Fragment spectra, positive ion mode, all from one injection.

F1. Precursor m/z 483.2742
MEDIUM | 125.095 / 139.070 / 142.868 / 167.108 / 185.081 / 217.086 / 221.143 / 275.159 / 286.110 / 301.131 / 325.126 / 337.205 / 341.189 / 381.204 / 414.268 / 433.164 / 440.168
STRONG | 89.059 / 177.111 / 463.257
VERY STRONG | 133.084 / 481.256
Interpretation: Small ions: 89.059 C4H9O2+. Commonly read as 89.059 (polyethylene glycol unit), though other structures fit. No confident formula. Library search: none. RT 3.4 min.

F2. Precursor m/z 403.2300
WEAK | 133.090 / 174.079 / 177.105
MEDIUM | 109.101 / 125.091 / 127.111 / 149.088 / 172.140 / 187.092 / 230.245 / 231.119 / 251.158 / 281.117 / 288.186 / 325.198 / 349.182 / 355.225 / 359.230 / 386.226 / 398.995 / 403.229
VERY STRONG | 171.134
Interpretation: Mass differences fit CH4S to 355.225. Small ions: 109.101 C8H13+. No confident formula. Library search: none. RT 5.1 min.

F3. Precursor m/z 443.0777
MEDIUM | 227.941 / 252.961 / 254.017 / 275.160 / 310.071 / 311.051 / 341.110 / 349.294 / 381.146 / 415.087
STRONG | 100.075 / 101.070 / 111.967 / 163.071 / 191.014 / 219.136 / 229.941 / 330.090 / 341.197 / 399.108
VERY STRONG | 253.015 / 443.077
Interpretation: Small ions: 101.070 C4H9N2O+. No confident formula. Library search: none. RT 6.2 min.

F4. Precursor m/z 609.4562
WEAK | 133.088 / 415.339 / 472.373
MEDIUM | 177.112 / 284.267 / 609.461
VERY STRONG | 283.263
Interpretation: [M+H]+ of C32H64O10; a weak lead is CCCCCCCCCCCCCCCC(=O)OCCOCCOCCOCCOCCOCCOCCOCCO or something close to it. Confidence 0.69. RT 7.6 min.
Peak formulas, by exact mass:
- 177.112: C8H17O4+
- 283.263: C18H35O2+
- 415.339: C24H47O5+ (loss of C8H18O5)
- 609.461: precursor
Chance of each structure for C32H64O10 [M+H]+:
- 0.69 CCCCCCCCCCCCCCCC(=O)OCCOCCOCCOCCOCCOCCOCCOCCO
- 0.31 something else

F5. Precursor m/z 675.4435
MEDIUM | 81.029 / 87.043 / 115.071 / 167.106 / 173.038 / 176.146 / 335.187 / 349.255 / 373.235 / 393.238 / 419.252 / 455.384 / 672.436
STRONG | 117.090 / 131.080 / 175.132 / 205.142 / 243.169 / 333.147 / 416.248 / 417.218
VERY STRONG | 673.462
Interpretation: Small ions: 87.043 C4H7O2+. No confident formula. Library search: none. RT 8.2 min.

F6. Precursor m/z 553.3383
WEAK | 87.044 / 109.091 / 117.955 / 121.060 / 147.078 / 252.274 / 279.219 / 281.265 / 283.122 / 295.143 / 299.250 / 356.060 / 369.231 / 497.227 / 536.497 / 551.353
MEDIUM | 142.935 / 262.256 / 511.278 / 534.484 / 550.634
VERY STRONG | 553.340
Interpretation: The ion is C32H51NaO4P+. Another ion of the same compound would help confirm this. RT 9.3 min.

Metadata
Sample origin: Homo sapiens
Instrument: maXis
Preparation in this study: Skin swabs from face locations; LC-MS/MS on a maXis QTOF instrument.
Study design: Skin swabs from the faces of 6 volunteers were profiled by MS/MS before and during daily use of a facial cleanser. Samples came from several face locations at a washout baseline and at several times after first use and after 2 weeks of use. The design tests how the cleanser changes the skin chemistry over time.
Treatment: no cleanser (washout, water only)
Material: facial skin swab
Time: end of washout, week 4
Study: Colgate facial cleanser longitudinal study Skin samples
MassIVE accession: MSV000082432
